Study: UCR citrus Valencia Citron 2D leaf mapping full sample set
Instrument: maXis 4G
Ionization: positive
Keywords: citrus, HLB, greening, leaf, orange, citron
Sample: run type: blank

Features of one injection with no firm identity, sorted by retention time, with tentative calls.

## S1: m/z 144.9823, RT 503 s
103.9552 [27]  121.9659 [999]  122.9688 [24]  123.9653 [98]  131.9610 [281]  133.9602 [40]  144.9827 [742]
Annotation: Likely inorganic or metal-containing ion.

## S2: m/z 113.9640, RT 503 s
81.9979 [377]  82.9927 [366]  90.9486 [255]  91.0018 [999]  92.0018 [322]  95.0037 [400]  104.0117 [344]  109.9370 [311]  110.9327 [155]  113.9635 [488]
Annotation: Likely inorganic or metal-containing ion. A better scan would help confirm this.

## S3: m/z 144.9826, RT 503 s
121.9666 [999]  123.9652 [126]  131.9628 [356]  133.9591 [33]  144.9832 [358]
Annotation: Tentative composition C5H2N2NaS+. A better scan would help confirm this. Much of the strong signal is not assigned to this ion.

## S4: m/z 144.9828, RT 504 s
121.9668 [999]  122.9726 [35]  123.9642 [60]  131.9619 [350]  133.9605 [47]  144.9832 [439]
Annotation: Tentative composition C5H2N2NaS+. A better scan would help confirm this. Much of the strong signal is not assigned to this ion.

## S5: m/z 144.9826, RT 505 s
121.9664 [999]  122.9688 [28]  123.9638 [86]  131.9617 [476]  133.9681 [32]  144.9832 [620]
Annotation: Tentative composition C5H2N2NaS+. A better scan would help confirm this. Much of the strong signal is not assigned to this ion.

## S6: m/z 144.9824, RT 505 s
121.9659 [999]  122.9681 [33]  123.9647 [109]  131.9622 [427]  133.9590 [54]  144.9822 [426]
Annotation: Likely inorganic or metal-containing ion.

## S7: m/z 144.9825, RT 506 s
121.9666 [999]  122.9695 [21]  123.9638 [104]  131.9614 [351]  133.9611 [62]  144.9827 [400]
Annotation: Likely inorganic or metal-containing ion.

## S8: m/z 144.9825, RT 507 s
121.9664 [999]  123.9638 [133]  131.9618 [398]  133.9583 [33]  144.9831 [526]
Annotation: Likely inorganic or metal-containing ion.

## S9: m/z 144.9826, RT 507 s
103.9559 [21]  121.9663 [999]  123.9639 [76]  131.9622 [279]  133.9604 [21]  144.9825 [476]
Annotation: Tentative composition C5H2N2NaS+. A better scan would help confirm this. Much of the strong signal is not assigned to this ion.

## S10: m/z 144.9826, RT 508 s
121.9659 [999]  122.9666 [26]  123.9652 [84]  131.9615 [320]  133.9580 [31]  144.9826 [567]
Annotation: Likely inorganic or metal-containing ion.

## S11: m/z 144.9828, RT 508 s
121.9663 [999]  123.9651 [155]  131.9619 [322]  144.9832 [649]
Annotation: Tentative composition C5H2N2NaS+. A better scan would help confirm this. Much of the strong signal is not assigned to this ion.

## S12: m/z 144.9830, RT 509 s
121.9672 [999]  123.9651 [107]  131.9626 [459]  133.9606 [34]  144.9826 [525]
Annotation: Tentative composition C5H2N2NaS+. A better scan would help confirm this. Much of the strong signal is not assigned to this ion.

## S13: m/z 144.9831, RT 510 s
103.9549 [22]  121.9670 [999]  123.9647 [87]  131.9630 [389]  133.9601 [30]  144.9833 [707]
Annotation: Tentative composition C5H2N2NaS+. A better scan would help confirm this. Much of the strong signal is not assigned to this ion.

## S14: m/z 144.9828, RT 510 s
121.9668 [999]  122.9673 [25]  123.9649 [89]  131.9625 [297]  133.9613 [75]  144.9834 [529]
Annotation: Tentative composition C5H2N2NaS+. A better scan would help confirm this. Much of the strong signal is not assigned to this ion.

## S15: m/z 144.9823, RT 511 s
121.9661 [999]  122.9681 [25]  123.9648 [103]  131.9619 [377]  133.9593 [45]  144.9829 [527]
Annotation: Likely inorganic or metal-containing ion.

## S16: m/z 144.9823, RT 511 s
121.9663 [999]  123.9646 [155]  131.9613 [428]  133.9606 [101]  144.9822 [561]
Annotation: Likely inorganic or metal-containing ion.
